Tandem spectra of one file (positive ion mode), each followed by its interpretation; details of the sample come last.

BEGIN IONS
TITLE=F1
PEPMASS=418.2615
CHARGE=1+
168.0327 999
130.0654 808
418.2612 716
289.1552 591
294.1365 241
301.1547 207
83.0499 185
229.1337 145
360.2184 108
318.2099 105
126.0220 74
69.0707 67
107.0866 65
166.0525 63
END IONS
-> Low-mass fragments fit 130.0654 C9H8N+, 83.0499 C5H7O+, 69.0707 C5H9+. Often a marker: 130.0654 (indole methylene); isomers are possible. RT 4.5 min.

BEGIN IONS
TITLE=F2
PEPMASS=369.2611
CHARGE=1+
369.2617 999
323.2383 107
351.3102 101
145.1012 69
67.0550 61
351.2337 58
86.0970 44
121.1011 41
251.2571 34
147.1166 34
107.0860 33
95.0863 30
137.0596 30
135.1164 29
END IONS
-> Low-mass fragments fit 145.1012 C11H13+, 121.1011 C9H13+, 107.0860 C8H11+, 95.0863 C7H11+, 86.0970 C5H12N+, 67.0550 C5H7+. Often a marker: 86.0970 (leucine or isoleucine immonium); isomers are possible. RT 4.5 min.

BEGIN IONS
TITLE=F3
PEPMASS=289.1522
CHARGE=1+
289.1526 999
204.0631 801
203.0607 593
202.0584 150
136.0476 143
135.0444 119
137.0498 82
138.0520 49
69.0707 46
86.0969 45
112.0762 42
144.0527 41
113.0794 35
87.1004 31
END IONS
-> Low-mass fragments fit 112.0762 C6H10NO+, 86.0969 C5H12N+, 69.0707 C5H9+. RT 4.6 min.

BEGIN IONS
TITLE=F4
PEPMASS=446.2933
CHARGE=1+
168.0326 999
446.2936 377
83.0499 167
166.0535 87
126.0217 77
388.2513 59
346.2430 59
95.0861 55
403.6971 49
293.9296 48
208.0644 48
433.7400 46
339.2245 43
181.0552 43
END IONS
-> Low-mass fragments fit 95.0861 C7H11+, 83.0499 C5H7O+. Formula candidates: C23H44NO5S+ (score 0.47, explains 65%); C26H41ClN3O+ (score 0.18, explains 66%). RT 5.0 min.

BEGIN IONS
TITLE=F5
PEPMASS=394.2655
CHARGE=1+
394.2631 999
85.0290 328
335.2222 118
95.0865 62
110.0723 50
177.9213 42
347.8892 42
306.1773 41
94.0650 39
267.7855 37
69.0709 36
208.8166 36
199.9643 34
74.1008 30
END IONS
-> Low-mass fragments fit 94.0650 C6H8N+, 85.0290 C4H5O2+. RT 5.0 min.

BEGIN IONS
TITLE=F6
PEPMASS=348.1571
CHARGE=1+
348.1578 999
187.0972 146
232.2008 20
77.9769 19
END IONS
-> Tentatively O=C(C=CC=CCCC=Cc1ccc2c(c1)OCO2)N1CCCC1 (C20H23NO3, [M+Na]+). Class: Benzodioxoles. Another ion of the same compound would help confirm this. RT 5.0 min.
Peak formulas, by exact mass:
  348.1578: C20H23NNaO3+ (precursor)
  187.0972: C10H14NNaO+•

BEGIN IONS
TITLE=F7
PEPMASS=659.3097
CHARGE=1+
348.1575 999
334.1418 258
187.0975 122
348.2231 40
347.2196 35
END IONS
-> Unassigned. RT 5.0 min.

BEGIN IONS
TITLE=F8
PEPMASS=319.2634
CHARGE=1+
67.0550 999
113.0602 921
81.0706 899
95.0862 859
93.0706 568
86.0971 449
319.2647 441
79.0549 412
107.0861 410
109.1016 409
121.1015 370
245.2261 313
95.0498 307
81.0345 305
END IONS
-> Low-mass fragments fit 121.1015 C9H13+, 113.0602 C6H9O2+, 109.1016 C8H13+, 107.0861 C8H11+, 95.0862 C7H11+, 95.0498 C6H7O+, 93.0706 C7H9+, 86.0971 C5H12N+, 81.0706 C6H9+, 79.0549 C6H7+, 67.0550 C5H7+. Often a marker: 86.0971 (leucine or isoleucine immonium); isomers are possible. RT 5.0 min.

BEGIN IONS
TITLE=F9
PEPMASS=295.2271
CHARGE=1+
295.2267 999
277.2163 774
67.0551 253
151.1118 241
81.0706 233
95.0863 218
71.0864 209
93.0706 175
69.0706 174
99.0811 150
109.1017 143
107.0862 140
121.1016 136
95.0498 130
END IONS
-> Tentatively the lipid FA 18:3;O (C18H30O3, [M+H]+). RT 5.0 min.
Peak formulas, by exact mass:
  295.2267: C18H31O3+ (precursor)
  277.2163: C18H29O2+ (H2O lost)
  151.1118: C10H15O+
  121.1016: C9H13+
  109.1017: C8H13+
  107.0862: C8H11+
  99.0811: C6H11O+
  95.0863: C7H11+
  95.0498: C6H7O+
  93.0706: C7H9+
  81.0706: C6H9+
  71.0864: C5H11+
  69.0706: C5H9+
  67.0551: C5H7+

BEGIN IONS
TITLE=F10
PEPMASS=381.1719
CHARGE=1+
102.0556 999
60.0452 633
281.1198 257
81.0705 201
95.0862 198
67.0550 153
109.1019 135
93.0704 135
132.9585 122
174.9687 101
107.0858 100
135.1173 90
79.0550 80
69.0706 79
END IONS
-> Low-mass fragments fit 135.1173 C10H15+, 109.1019 C8H13+, 107.0858 C8H11+, 102.0556 C4H8NO2+, 95.0862 C7H11+, 93.0704 C7H9+, 81.0705 C6H9+, 79.0550 C6H7+, 69.0706 C5H9+, 67.0550 C5H7+, 60.0452 C2H6NO+. RT 5.3 min.

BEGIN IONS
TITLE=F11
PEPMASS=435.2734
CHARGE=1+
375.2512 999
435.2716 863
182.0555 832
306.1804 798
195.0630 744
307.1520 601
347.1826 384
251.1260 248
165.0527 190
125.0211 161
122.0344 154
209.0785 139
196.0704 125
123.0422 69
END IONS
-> Ion formula probably C23H40NaO6+. This scan alone may not settle the call. RT 5.4 min.
Peak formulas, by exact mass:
  435.2716: C23H40NaO6+ (precursor)
  375.2512: C21H36NaO4+ (C2H4O2 lost)
  347.1826: C18H28NaO5+ (C5H12O lost)
  307.1520: C15H24NaO5+
  251.1260: C12H20NaO4+
  209.0785: C9H14NaO4+
  195.0630: C8H12NaO4+
  165.0527: C7H10NaO3+
  125.0211: C4H6NaO3+
  123.0422: C5H8NaO2+

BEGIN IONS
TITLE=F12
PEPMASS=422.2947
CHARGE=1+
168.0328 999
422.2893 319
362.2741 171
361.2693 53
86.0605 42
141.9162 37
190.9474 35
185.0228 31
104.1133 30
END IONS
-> Mass differences fit C2H4O2 to 362.2741. Formula candidates: C21H44NO5S+ (score 0.08, explains 61%). RT 5.5 min.

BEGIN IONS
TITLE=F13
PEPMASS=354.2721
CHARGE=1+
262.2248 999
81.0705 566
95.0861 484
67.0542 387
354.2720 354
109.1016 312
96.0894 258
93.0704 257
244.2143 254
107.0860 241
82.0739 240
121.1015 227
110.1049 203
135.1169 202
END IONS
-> Low-mass fragments fit 135.1169 C10H15+, 121.1015 C9H13+, 109.1016 C8H13+, 107.0860 C8H11+, 95.0861 C7H11+, 93.0704 C7H9+, 81.0705 C6H9+, 67.0542 C5H7+. RT 5.7 min.

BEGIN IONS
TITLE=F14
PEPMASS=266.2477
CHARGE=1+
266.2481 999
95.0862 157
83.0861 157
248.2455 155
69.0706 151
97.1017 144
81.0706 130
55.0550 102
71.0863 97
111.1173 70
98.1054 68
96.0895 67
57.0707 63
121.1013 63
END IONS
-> Ion formula probably C17H32NO+. RT 6.0 min.
Peak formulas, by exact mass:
  266.2481: C17H32NO+ (precursor)
  121.1013: C9H13+
  111.1173: C8H15+
  97.1017: C7H13+
  95.0862: C7H11+
  83.0861: C6H11+
  81.0706: C6H9+
  71.0863: C5H11+
  69.0706: C5H9+
  57.0707: C4H9+
  55.0550: C4H7+

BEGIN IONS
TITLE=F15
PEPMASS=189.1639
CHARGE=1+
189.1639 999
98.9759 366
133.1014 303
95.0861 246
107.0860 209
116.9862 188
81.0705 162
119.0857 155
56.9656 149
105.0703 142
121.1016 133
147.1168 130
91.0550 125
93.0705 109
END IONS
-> Composition C14H21+; not identified further. RT 6.0 min.
Peak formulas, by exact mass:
  189.1639: C14H21+ (precursor)
  147.1168: C11H15+ (C3H6 lost)
  133.1014: C10H13+ (C4H8 lost)
  121.1016: C9H13+ (C5H8 lost)
  119.0857: C9H11+ (C5H10 lost)
  107.0860: C8H11+ (C6H10 lost)
  105.0703: C8H9+ (C6H12 lost)
  95.0861: C7H11+ (C7H10 lost)
  93.0705: C7H9+ (C7H12 lost)
  91.0550: C7H7+ (C7H14 lost)
  81.0705: C6H9+

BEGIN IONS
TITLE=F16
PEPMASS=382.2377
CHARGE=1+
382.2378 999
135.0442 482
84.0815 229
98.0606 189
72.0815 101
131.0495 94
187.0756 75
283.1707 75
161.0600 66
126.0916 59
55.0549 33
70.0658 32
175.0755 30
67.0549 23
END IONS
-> Tentatively O=C(C=CC=CCCCCCCC=Cc1ccc2c(c1)OCO2)N1CCCC1 or a related isomer (C24H31NO3, [M+H]+). Class: Benzodioxoles. RT 6.0 min.
Possible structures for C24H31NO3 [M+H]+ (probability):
  O=C(C=CC=CCCCCCCC=Cc1ccc2c(c1)OCO2)N1CCCC1, p=0.19
  CC(C)CNC(=O)C=CC=CC=CCCCCC=Cc1ccc2c(c1)OCO2 (in silico), p=0.04
  none of these, p=0.77
Peak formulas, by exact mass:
  382.2378: C24H32NO3+ (precursor)
  283.1707: C19H23O2+ (C5H9NO lost)
  187.0756: C12H11O2+
  175.0755: C11H11O2+
  161.0600: C10H9O2+
  135.0442: C8H7O2+
  131.0495: C9H7O+
  126.0916: C7H12NO+
  98.0606: C5H8NO+
  84.0815: C5H10N+
  72.0815: C4H10N+
  70.0658: C4H8N+
  67.0549: C5H7+
  55.0549: C4H7+

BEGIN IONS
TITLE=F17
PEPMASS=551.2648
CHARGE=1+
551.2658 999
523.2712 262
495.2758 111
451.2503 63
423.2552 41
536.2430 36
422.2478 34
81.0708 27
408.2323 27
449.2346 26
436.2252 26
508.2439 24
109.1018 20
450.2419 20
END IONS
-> Mass differences fit CO to 523.2712. Formula candidates: C32H39O8+ (score 0.67, explains 75%). Assuming C32H39O8+: fragment formulas: 523.2712 C31H39O7+, 495.2758 C30H39O6+, 451.2503 C28H35O5+, 449.2346 C28H33O5+, 423.2552 C27H35O4+, 109.1018 C8H13+, 81.0708 C6H9+. RT 6.0 min.

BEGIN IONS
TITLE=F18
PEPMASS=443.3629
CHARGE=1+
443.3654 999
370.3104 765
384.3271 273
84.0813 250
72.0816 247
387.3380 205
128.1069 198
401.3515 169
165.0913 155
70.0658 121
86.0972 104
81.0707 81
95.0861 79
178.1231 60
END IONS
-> Ion formula probably C28H47N2O2+. RT 6.1 min.
Peak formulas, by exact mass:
  443.3654: C28H47N2O2+ (precursor)
  387.3380: C25H43N2O+ (C3H4O lost)
  384.3271: C26H42NO+ (C2H5NO lost)
  370.3104: C25H40NO+ (C3H7NO lost)
  178.1231: C11H16NO+
  165.0913: C10H13O2+
  128.1069: C7H14NO+
  95.0861: C7H11+
  86.0972: C5H12N+
  84.0813: C5H10N+
  81.0707: C6H9+
  72.0816: C4H10N+
  70.0658: C4H8N+

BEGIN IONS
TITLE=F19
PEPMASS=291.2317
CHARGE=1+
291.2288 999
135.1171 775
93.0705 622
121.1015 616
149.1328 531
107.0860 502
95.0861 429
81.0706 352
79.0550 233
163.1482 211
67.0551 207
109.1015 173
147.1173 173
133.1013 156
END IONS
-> Low-mass fragments fit 163.1482 C12H19+, 149.1328 C11H17+, 147.1173 C11H15+, 135.1171 C10H15+, 133.1013 C10H13+, 121.1015 C9H13+, 109.1015 C8H13+, 107.0860 C8H11+, 95.0861 C7H11+, 93.0705 C7H9+, 81.0706 C6H9+, 79.0550 C6H7+, 67.0551 C5H7+. RT 6.2 min.

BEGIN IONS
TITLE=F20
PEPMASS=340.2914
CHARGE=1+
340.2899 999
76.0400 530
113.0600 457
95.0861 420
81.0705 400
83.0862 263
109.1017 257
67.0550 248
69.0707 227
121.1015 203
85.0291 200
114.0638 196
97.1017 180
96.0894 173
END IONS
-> Low-mass fragments fit 121.1015 C9H13+, 113.0600 C6H9O2+, 109.1017 C8H13+, 97.1017 C7H13+, 95.0861 C7H11+, 85.0291 C4H5O2+, 83.0862 C6H11+, 81.0705 C6H9+, 76.0400 C2H6NO2+, 69.0707 C5H9+, 67.0550 C5H7+. RT 6.2 min.

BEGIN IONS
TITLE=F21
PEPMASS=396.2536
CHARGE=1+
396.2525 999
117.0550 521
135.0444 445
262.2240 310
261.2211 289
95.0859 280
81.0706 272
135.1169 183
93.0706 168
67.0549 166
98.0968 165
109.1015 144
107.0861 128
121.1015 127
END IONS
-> Ion formula probably C25H34NO3+. RT 6.3 min.
Peak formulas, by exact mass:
  396.2525: C25H34NO3+ (precursor)
  261.2211: C18H29O+
  135.1169: C10H15+
  135.0444: C8H7O2+
  121.1015: C9H13+
  117.0550: C5H9O3+
  109.1015: C8H13+
  107.0861: C8H11+
  98.0968: C6H12N+
  95.0859: C7H11+
  93.0706: C7H9+
  81.0706: C6H9+
  67.0549: C5H7+

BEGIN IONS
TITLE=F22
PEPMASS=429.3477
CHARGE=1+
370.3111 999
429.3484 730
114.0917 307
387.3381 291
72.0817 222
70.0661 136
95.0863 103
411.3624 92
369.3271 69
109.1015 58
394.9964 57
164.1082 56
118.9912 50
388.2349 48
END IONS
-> Ion formula probably C27H45N2O2+. RT 6.4 min.
Peak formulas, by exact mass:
  429.3484: C27H45N2O2+ (precursor)
  387.3381: C25H43N2O+ (C2H2O lost)
  370.3111: C25H40NO+ (C2H5NO lost)
  369.3271: C25H41N2+ (C2H4O2 lost)
  164.1082: C10H14NO+
  114.0917: C6H12NO+
  109.1015: C8H13+
  95.0863: C7H11+
  72.0817: C4H10N+
  70.0661: C4H8N+

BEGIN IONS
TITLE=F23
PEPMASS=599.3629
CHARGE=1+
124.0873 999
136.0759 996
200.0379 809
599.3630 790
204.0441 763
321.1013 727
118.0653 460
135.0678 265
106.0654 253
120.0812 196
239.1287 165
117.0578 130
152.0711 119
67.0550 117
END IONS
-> Low-mass fragments fit 152.0711 C8H10NO2+, 136.0759 C8H10NO+, 124.0873 C6H10N3+, 120.0812 C8H10N+, 118.0653 C8H8N+, 106.0654 C7H8N+, 67.0550 C5H7+. Often a marker: 136.0759 (tyrosine immonium), 120.0812 (phenylalanine immonium); isomers are possible. RT 6.4 min.

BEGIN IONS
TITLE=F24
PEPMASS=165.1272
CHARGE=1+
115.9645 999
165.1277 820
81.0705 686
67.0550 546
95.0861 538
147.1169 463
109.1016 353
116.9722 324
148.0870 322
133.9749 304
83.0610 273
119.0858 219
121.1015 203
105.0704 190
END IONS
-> Composition C11H17O+; not identified further. RT 6.5 min.
Peak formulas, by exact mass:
  165.1277: C11H17O+ (precursor)
  147.1169: C11H15+ (H2O lost)
  121.1015: C9H13+ (C2H4O lost)
  119.0858: C9H11+ (C2H6O lost)
  109.1016: C8H13+ (C3H4O lost)
  105.0704: C8H9+ (C3H8O lost)
  95.0861: C7H11+ (C4H6O lost)
  81.0705: C6H9+ (C5H8O lost)
  67.0550: C5H7+ (C6H10O lost)

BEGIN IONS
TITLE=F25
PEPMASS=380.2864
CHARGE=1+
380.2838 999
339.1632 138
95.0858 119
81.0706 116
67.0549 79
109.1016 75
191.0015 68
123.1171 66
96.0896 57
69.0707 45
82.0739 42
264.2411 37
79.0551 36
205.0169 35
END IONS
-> Low-mass fragments fit 123.1171 C9H15+, 109.1016 C8H13+, 95.0858 C7H11+, 81.0706 C6H9+, 79.0551 C6H7+, 69.0707 C5H9+, 67.0549 C5H7+. RT 6.6 min.

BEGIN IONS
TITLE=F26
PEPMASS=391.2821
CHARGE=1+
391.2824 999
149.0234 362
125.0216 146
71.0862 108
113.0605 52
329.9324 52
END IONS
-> Composition C22H40NaO4+; not identified further. RT 6.8 min.

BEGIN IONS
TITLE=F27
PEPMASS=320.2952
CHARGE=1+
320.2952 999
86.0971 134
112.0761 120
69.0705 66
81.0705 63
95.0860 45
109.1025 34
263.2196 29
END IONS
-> Tentatively the lipid FA 16:2 amide of piperidine (C21H37NO, [M+H]+). RT 6.8 min.
Peak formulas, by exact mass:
  320.2952: C21H38NO+ (precursor)
  112.0761: C6H10NO+
  109.1025: C8H13+
  95.0860: C7H11+
  86.0971: C5H12N+
  81.0705: C6H9+
  69.0705: C5H9+

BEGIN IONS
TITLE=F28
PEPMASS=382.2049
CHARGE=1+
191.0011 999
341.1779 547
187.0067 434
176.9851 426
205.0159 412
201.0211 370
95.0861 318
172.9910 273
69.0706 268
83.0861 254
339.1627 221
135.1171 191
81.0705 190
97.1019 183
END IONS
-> Low-mass fragments fit 135.1171 C10H15+, 97.1019 C7H13+, 95.0861 C7H11+, 83.0861 C6H11+, 81.0705 C6H9+, 69.0706 C5H9+. RT 6.9 min.

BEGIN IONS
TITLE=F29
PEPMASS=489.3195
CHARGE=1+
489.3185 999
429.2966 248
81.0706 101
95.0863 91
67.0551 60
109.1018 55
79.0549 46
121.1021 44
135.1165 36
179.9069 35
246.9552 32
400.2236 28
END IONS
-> Likely formula C27H46O6 ([M+Na]+, ion C27H46NaO6+). RT 7.1 min.
Peak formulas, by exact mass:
  489.3185: C27H46NaO6+ (precursor)
  135.1165: C10H15+
  121.1021: C9H13+
  109.1018: C8H13+
  95.0863: C7H11+
  81.0706: C6H9+
  79.0549: C6H7+
  67.0551: C5H7+

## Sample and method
Species: Homo sapiens
Mass spectrometer: Q Exactive
Method: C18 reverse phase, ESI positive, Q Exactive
Material: feces
Extract: methanol-water (1:1)
Time: visit T3
Treatment: anti-inflammatory diet
Clinical group: rheumatoid arthritis
Dataset: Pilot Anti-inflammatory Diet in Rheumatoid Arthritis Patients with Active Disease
